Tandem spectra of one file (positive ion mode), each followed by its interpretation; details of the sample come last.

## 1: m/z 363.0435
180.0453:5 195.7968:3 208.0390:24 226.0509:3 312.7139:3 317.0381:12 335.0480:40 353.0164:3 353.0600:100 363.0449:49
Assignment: Precursor loses CO to 335.0480, CH2O2 to 317.0381. Elutes at 2.0 min.

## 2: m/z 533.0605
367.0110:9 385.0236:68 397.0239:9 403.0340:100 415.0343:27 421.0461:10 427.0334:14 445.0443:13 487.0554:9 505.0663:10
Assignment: Precursor loses CO to 505.0663. Formula candidates: C14H22NaO20+ 0.19. Elutes at 2.3 min.

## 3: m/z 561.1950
95.0102:2 113.0212:2 119.0489:1 185.0418:6[C6H10NaO5+] 201.0368:2[C6H10NaO6+] 202.0602:15[C10H11NaO3+•] 203.0526:44[C6H12NaO6+] 351.1225:3 385.0337:1 561.1945:100[precursor]
Assignment: Tentatively COc1cc(C(OC2OC(CO)C(O)C(O)C2O)C(CO)Oc2ccc(C=CCO)cc2OC)ccc1O or a related isomer (C26H34O12, [M+Na]+). Class: Organooxygen compounds. Confidence 0.53. Elutes at 2.2 min.
Possible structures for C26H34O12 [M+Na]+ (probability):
COc1cc(C(OC2OC(CO)C(O)C(O)C2O)C(CO)Oc2ccc(C=CCO)cc2OC)ccc1O (0.23)
COc1ccc(C(OC2OC(CO)C(O)C(O)C2O)C(CO)Oc2ccc(C=CCO)cc2OC)cc1O (0.10)
Citrusin A, COc1cc(C=CCO)ccc1OC(CO)C(O)c1ccc(OC2OC(CO)C(O)C(O)C2O)c(OC)c1 (0.06)
COc1cc(C(O)C(COC2OC(CO)C(O)C(O)C2O)Oc2ccc(C=CCO)cc2OC)ccc1O (0.05)
not listed (0.56)

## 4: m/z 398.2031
85.0286:100[C4H5O2+] 97.0285:63[C5H5O2+] 115.0391:53[C5H7O3+] 127.0392:63[C6H7O3+] 133.0498:44[C5H9O4+] 145.0497:85[C6H9O4+] 163.0598:15[C6H11O5+] 223.0606:8 259.0807:19 295.1029:9[C11H19O9+]
Assignment: Tentatively C=C(C)CCOC1OC(COC2OCC(O)C(O)C2O)C(O)C(O)C1O or a related isomer (C16H28O10, [M+NH4]+). Confidence 0.52. Elutes at 1.8 min.
Possible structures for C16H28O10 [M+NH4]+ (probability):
C=C(C)CCOC1OC(COC2OCC(O)C(O)C2O)C(O)C(O)C1O (0.08)
C=C(C)CCOC1OC(COC2OC(CO)C(O)C2O)C(O)C(O)C1O (0.05)
CCC=CCOC1OC(COC2OCC(O)C(O)C2O)C(O)C(O)C1O (0.05)
not listed (0.82)

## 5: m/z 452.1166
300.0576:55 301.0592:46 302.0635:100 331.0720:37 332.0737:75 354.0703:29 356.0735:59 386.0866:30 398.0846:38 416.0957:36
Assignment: Precursor loses 2 H2O to 416.0957, 3 H2O to 398.0846. Elutes at 2.3 min.

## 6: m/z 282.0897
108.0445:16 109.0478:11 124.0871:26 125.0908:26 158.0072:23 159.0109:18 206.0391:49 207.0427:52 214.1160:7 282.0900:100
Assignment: Low-mass fragments fit 124.0871 C6H10N3+, 108.0445 C6H6NO+. Elutes at 2.0 min.

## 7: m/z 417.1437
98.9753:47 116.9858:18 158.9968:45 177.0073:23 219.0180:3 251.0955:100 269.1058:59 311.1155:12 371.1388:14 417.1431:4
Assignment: Reads as metal adduct ion. Confidence 0.65. Elutes at 2.2 min.

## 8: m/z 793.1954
145.0288:7[C9H5O2+] 177.0548:16[C10H9O3+] 305.0437:10 335.0518:7[C17H12NaO6+] 419.0751:10 437.0854:49 455.0954:16[C21H20NaO10+] 673.1539:8 775.1856:5[C37H36NaO17+ (H2O lost)] 793.1964:100[precursor]
Assignment: Tentatively 6'''-Feruloylsaponarin, COc1cc(C=CC(=O)OCC2OC(Oc3cc4oc(-c5ccc(O)cc5)cc(=O)c4c(O)c3C3OC(CO)C(O)C(O)C3O)C(O)C(O)C2O)ccc1O or a related isomer (C37H38O18, [M+Na]+). Class: Flavonoids. Confidence 0.53. Elutes at 2.7 min.
Possible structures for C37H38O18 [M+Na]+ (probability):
2''-O-(6-feruloylglucosyl)isovitexin, COc1cc(C=CC(=O)OCC2OC(OC3C(c4c(O)cc5oc(-c6ccc(O)cc6)cc(=O)c5c4O)OC(CO)C(O)C3O)C(O)C(O)C2O)ccc1O (0.27)
6'''-Feruloylsaponarin, COc1cc(C=CC(=O)OCC2OC(Oc3cc4oc(-c5ccc(O)cc5)cc(=O)c4c(O)c3C3OC(CO)C(O)C(O)C3O)C(O)C(O)C2O)ccc1O (0.12)
not listed (0.61)

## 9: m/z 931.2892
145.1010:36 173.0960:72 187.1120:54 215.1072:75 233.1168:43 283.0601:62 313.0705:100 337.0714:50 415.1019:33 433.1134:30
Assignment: Low-mass fragments fit 145.1010 C11H13+. Elutes at 3.1 min.

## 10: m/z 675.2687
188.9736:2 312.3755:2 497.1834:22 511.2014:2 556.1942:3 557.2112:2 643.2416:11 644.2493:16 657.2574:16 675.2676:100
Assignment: Precursor loses H2O to 657.2574, CH4O to 643.2416. Elutes at 4.7 min.

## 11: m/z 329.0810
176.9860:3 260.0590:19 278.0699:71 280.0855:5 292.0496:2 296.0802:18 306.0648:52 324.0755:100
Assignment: Reads as metal adduct ion. Confidence 0.52. Elutes at 2.6 min.

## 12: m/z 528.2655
79.0545:5[C6H7+] 120.0655:10[C4H10NO3+] 124.1121:5[C8H14N+] 184.1332:10[C10H18NO2+] 256.1542:27[C13H22NO4+] 258.1700:5[C13H24NO4+] 274.1650:28[C13H24NO5+] 292.1751:13[C13H26NO6+] 348.2016:70[C16H30NO7+] 366.2124:100[C16H32NO8+]
Assignment: Likely formula C22H41NO13 ([M+H]+, ion C22H42NO13+). Confidence 0.85. Elutes at 2.0 min.

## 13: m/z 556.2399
119.0492:36[C8H7O+] 137.0598:100[C8H9O2+] 147.0442:18[C9H7O2+] 151.0755:28[C9H11O2+] 161.0598:36[C10H9O2+] 175.0755:34[C11H11O2+] 179.0704:26[C10H11O3+] 187.0756:21[C12H11O2+] 205.0862:26[C12H13O3+] 309.1120:19
Assignment: Tentatively COc1cc(C(OC2OC(CO)C(O)C(O)C2O)C(CO)Oc2ccc(C=CCO)cc2OC)ccc1O or a related isomer (C26H34O12, [M+NH4]+). Confidence 0.53. Elutes at 2.2 min.
Possible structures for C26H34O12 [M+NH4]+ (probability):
Citrusin A, COc1cc(C=CCO)ccc1OC(CO)C(O)c1ccc(OC2OC(CO)C(O)C(O)C2O)c(OC)c1 (0.30)
COc1ccc(C(OC2OC(CO)C(O)C(O)C2O)C(CO)Oc2ccc(C=CCO)cc2OC)cc1O (0.13)
COc1cc(C(OC2OC(CO)C(O)C(O)C2O)C(CO)Oc2ccc(C=CCO)cc2OC)ccc1O (0.11)
COc1cc(C(O)C(CO)Oc2ccc(C=CCOC3OC(CO)C(O)C(O)C3O)cc2OC)ccc1O (0.07)
COc1cc(C(O)C(COC2OC(CO)C(O)C(O)C2O)Oc2ccc(C=CCO)cc2OC)ccc1O (0.07)
not listed (0.32)

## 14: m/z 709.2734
172.0392:16[C10H6NO2+] 190.0500:2 204.0657:100[C11H10NO3+] 271.1080:4 272.1149:5 287.1023:3 300.1107:7 318.1206:6 325.1186:13[C18H17N2O4+] 357.1436:7[C19H21N2O5+]
Assignment: Ion formula probably C35H41N4O12+. Confidence 0.58. Elutes at 2.9 min.
Possible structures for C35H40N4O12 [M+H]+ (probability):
COC(=O)C1C(=O)c2c([nH]c(Cc3[nH]c(C=O)c(C)c3CCO)c2C)C1c1[nH]c(CC2NC(=O)C(C(O)CO)=C2C(=O)O)c(C)c1CCC(=O)O (in silico) (0.12)
not listed (0.88)

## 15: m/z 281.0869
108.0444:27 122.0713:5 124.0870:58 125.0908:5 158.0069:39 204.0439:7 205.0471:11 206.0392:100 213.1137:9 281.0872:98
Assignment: Low-mass fragments fit 124.0870 C6H10N3+, 108.0444 C6H6NO+. Elutes at 2.0 min.

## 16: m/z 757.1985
163.0391:100[C9H7O3+] 283.0599:31[C16H11O5+] 307.0820:6[C15H15O7+] 313.0703:51[C17H13O6+] 337.0706:24[C19H13O6+] 367.0816:12[C20H15O7+] 379.0815:9[C21H15O7+] 397.0920:9[C21H17O8+] 415.1026:12[C21H19O9+] 433.1131:12[C21H21O10+]
Assignment: Tentatively O=C(C=Cc1ccc(O)c(O)c1)OCC1OC(OC2C(c3c(O)cc4oc(-c5ccc(O)cc5)cc(=O)c4c3O)OC(CO)C(O)C2O)C(O)C(O)C1O or a related isomer (C36H36O18, [M+H]+). Class: Flavonoids. Confidence 0.53. Elutes at 2.5 min.
Possible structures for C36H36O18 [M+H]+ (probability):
O=C(C=Cc1ccc(O)c(O)c1)OCC1OC(OC2C(c3c(O)cc4oc(-c5ccc(O)cc5)cc(=O)c4c3O)OC(CO)C(O)C2O)C(O)C(O)C1O (0.23)
Isovitexin 7-O-(6'''-caffeoyl)-glucopyranoside, O=C(C=Cc1ccc(O)c(O)c1)OCC1OC(Oc2cc3oc(-c4ccc(O)cc4)cc(=O)c3c(O)c2C2OC(CO)C(O)C(O)C2O)C(O)C(O)C1O (0.08)
not listed (0.69)

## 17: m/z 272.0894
84.0810:8[C5H10N+] 106.0628:23[C5H9NNa+] 134.0575:1 161.0211:28[C7H6NaO3+] 254.0791:2[C13H13NNaO3+ (H2O lost)] 272.0893:100[precursor]
Assignment: Likely formula C13H15NO4 ([M+Na]+, ion C13H15NNaO4+). Confidence 0.78. Elutes at 2.6 min.
Possible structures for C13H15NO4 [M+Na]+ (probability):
1-(3-hydroxybenzoyl)piperidine-2-carboxylic acid, O=C(O)C1CCCCN1C(=O)c1cccc(O)c1 (0.17)
not listed (0.83)

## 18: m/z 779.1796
163.0390:14[C9H7O3+] 305.0426:6[C16H10NaO5+] 335.0537:3[C17H12NaO6+] 365.0590:2 419.0747:2[C21H16NaO8+] 437.0835:43[C21H18NaO9+] 455.0957:17 644.5136:2 659.1394:7 779.1797:100[precursor]
Assignment: Tentatively Isovitexin 7-O-(6'''-caffeoyl)-glucopyranoside, O=C(C=Cc1ccc(O)c(O)c1)OCC1OC(Oc2cc3oc(-c4ccc(O)cc4)cc(=O)c3c(O)c2C2OC(CO)C(O)C(O)C2O)C(O)C(O)C1O or a related isomer (C36H36O18, [M+Na]+). Confidence 0.53. Elutes at 2.5 min.
Possible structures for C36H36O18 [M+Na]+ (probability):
Isovitexin 7-O-(6'''-caffeoyl)-glucopyranoside, O=C(C=Cc1ccc(O)c(O)c1)OCC1OC(Oc2cc3oc(-c4ccc(O)cc4)cc(=O)c3c(O)c2C2OC(CO)C(O)C(O)C2O)C(O)C(O)C1O (0.13)
O=C(C=Cc1ccc(O)c(O)c1)OCC1OC(OC2C(c3c(O)cc4oc(-c5ccc(O)cc5)cc(=O)c4c3O)OC(CO)C(O)C2O)C(O)C(O)C1O (0.06)
not listed (0.81)

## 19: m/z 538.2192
120.0811:10[C8H10N+] 138.0912:38[C8H12NO+] 166.0864:100[C9H12NO2+] 172.0396:11[C10H6NO2+] 293.0918:20[C17H13N2O3+] 325.1185:27[C18H17N2O4+] 341.1133:34[C18H17N2O5+] 353.1130:10[C19H17N2O5+] 488.1819:10[C27H26N3O6+ (CH6O2 lost)] 506.1947:52[C27H28N3O7+ (CH4O lost)]
Assignment: Likely formula C28H31N3O8 ([M+H]+, ion C28H32N3O8+). Confidence 0.81. Elutes at 2.8 min.

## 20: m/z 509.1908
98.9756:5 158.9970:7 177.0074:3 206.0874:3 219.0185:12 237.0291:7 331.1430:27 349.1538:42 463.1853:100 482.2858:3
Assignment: Precursor loses CH2O2 to 463.1853. Formula candidates: C18H39O12P2+ 0.10. Elutes at 3.1 min.

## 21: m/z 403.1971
93.0700:24[C7H9+] 95.0858:3 121.0648:100[C8H9O+] 127.0756:8[C7H11O2+] 149.0961:5[C10H13O+] 155.1067:6[C9H15O2+] 159.1169:12[C12H15+] 187.1120:5[C13H15O+] 205.1225:54[C13H17O2+] 223.1325:13[C13H19O3+]
Assignment: Likely formula C19H30O9 ([M+H]+, ion C19H31O9+). Confidence 0.84. Elutes at 1.4 min.

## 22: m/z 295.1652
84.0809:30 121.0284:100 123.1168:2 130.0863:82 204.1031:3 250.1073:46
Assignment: Precursor loses C2H7N to 250.1073. Formula candidates: C15H23N2O4+ 0.89. Top candidate: [M+H]+ of C15H22N2O4. If C15H23N2O4+: fragments: 250.1073 C13H16NO4+, 130.0863 C6H12NO2+, 121.0284 C7H5O2+, 84.0809 C5H10N+. Elutes at 2.6 min.

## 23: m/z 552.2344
138.0914:11[C8H12NO+] 335.1027:13[C19H15N2O4+] 339.1340:49[C19H19N2O4+] 354.1223:8 355.1299:28[C19H19N2O5+] 367.1293:63[C20H19N2O5+] 488.1811:21[C27H26N3O6+ (C2H8O2 lost)] 492.2137:10[C27H30N3O6+ (C2H4O2 lost)] 520.2081:100[C28H30N3O7+ (CH4O lost)] 552.2345:9[precursor]
Assignment: Likely formula C29H33N3O8 ([M+H]+, ion C29H34N3O8+). Confidence 0.76. Elutes at 3.0 min.

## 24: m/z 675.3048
166.0866:4[C9H12NO2+] 335.1024:4[C19H15N2O4+] 339.1342:29[C19H19N2O4+] 354.1201:4 355.1304:19[C19H19N2O5+] 367.1292:57[C20H19N2O5+] 488.1818:15[C27H26N3O6+] 492.2158:5 520.2092:100[C28H30N3O7+] 552.2357:32
Assignment: Likely formula C36H42N4O9 ([M+H]+, ion C36H43N4O9+). Class: Tetrapyrroles and derivatives. Confidence 0.86. Elutes at 3.6 min.

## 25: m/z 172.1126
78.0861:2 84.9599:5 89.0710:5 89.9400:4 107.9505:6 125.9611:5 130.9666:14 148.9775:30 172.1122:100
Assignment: Reads as inorganic or metal-containing ion. Confidence 0.80. Elutes at 3.0 min.

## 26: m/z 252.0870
103.0542:3 118.0652:6[C8H8N+] 120.0809:98[C8H10N+ phenylalanine immonium] 146.0602:16[C9H8NO+] 166.0863:3 188.0707:38[C11H10NO2+ (CH2O2 + H2O lost)] 206.0814:100[C11H12NO3+ (CH2O2 lost)]
Assignment: Likely n-carboxyacetyl-d-phenylalanine, O=C(O)CC(=O)NC(Cc1ccccc1)C(=O)O (C12H13NO5, [M+H]+). Confidence 0.75. Elutes at 2.2 min.
Possible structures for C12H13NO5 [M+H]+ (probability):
n-carboxyacetyl-d-phenylalanine, O=C(O)CC(=O)NC(Cc1ccccc1)C(=O)O (0.75)
not listed (0.25)

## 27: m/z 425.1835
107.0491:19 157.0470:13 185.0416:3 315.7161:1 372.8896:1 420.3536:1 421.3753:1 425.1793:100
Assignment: Formula candidates: C16H36NaO7P2+ 0.78. Top candidate: [M+Na]+ of C16H36O7P2. If C16H36NaO7P2+: main product ions: 157.0470 C5H10NaO4+, 107.0491 C7H7O+. Elutes at 1.5 min.

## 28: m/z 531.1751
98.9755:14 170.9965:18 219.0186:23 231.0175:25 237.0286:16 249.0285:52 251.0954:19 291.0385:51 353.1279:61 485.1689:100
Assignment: Precursor loses CH2O2 to 485.1689. Formula candidates: C20H37O12P2+ 0.15. Elutes at 3.1 min.

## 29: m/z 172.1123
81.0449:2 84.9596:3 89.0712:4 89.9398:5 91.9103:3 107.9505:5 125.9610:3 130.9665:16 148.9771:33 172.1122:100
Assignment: Reads as inorganic or metal-containing ion. Confidence 0.80. Elutes at 2.3 min.

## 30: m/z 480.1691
91.0542:18[C7H7+] 119.0492:56[C8H7O+] 137.0598:100[C8H9O2+] 147.0442:34[C9H7O2+] 151.0754:48[C9H11O2+] 161.0599:37[C10H9O2+] 175.0755:31[C11H11O2+] 179.0704:40[C10H11O3+] 187.0757:23[C12H11O2+] 205.0864:26[C12H13O3+]
Assignment: Ion formula probably C23H30NO8S+. Confidence 0.79. Elutes at 2.2 min.

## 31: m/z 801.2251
145.0285:25[C9H5O2+] 175.0393:7[C10H7O3+] 177.0547:100[C10H9O3+] 207.0652:18[C11H11O4+] 313.0702:28[C17H13O6+] 343.0818:35[C18H15O7+] 367.0816:19[C20H15O7+] 397.0918:8[C21H17O8+] 445.1134:9[C22H21O10+] 463.1234:7[C22H23O11+]
Assignment: Tentatively 6'''-O-Sinapoylsaponarin, COc1cc(C=CC(=O)OCC2OC(Oc3cc4oc(-c5ccc(O)cc5)cc(=O)c4c(O)c3C3OC(CO)C(O)C(O)C3O)C(O)C(O)C2O)cc(OC)c1O or a related isomer (C38H40O19, [M+H]+). Class: Flavonoids. Confidence 0.52. Elutes at 2.6 min.
Possible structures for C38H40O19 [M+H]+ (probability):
6'''-O-Sinapoylsaponarin, COc1cc(C=CC(=O)OCC2OC(Oc3cc4oc(-c5ccc(O)cc5)cc(=O)c4c(O)c3C3OC(CO)C(O)C(O)C3O)C(O)C(O)C2O)cc(OC)c1O (0.14)
2''-O-(6-sinapoylglucosyl)isovitexin, COc1cc(C=CC(=O)OCC2OC(OC3C(c4c(O)cc5oc(-c6ccc(O)cc6)cc(=O)c5c4O)OC(CO)C(O)C3O)C(O)C(O)C2O)cc(OC)c1O (0.09)
not listed (0.77)

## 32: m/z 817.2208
119.0493:6[C8H7O+] 147.0439:10[C9H7O2+] 175.0394:31[C10H7O3+] 207.0655:100[C11H11O4+] 299.0546:20[C16H11O6+] 329.0652:29[C17H13O7+] 353.0654:14[C19H13O7+] 383.0767:7[C20H15O8+] 431.0981:8[C21H19O10+] 449.1079:6[C21H21O11+]
Assignment: Tentatively 7-O-(6-sinapoylglucosyl)isoorientin, COc1cc(C=CC(=O)OCC2OC(Oc3cc4oc(-c5ccc(O)c(O)c5)cc(=O)c4c(O)c3C3OC(CO)C(O)C(O)C3O)C(O)C(O)C2O)cc(OC)c1O or a related isomer (C38H40O20, [M+H]+). Confidence 0.53. Elutes at 2.4 min.
Possible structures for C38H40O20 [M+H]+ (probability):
7-O-(6-sinapoylglucosyl)isoorientin, COc1cc(C=CC(=O)OCC2OC(Oc3cc4oc(-c5ccc(O)c(O)c5)cc(=O)c4c(O)c3C3OC(CO)C(O)C(O)C3O)C(O)C(O)C2O)cc(OC)c1O (0.27)
not listed (0.73)

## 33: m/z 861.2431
91.9103:7 145.0285:10[C9H5O2+] 177.0549:100[C10H9O3+] 219.0664:28 251.0920:52[C13H15O5+] 299.0549:9[C16H11O6+] 329.0675:46 353.0649:36[C19H13O7+] 449.1076:9[C21H21O11+] 617.8494:8
Assignment: Likely formula C40H44O21 ([M+H]+, ion C40H45O21+). Confidence 0.85. Elutes at 2.3 min.

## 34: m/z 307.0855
93.0335:4[C6H5O+] 120.0445:5[C7H6NO+ (piece *c1ccc(NC=O)cc1)] 123.0791:9[C6H9N3+•] 124.0870:26[C6H10N3+ (piece *Nc1nc(C)cc(C)n1)] 136.0395:7[C7H6NO2+] 148.0502:4[C7H6N3O+] 184.0064:21[C7H6NO3S+ (piece *S(=O)(=O)c1ccc(NC=O)cc1)] 204.0439:34[C6H10N3O3S+] 241.1086:17[C13H13N4O+ (H2O2S lost)] 307.0857:100[precursor]
Assignment: Likely Cc1cc(C)nc(NS(=O)(=O)c2ccc(NC=O)cc2)n1 (C13H14N4O3S, [M+H]+). Confidence 0.73. Elutes at 2.0 min.
Possible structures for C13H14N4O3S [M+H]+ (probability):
Cc1cc(C)nc(NS(=O)(=O)c2ccc(NC=O)cc2)n1 (0.73)
not listed (0.27)

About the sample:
Sample origin: Cucumis melo
Instrument: Q Exactive
Treatment: Pseudomonas 1606
Material: stem 2
Project: bacterized plants
Tags: Bacterized plants
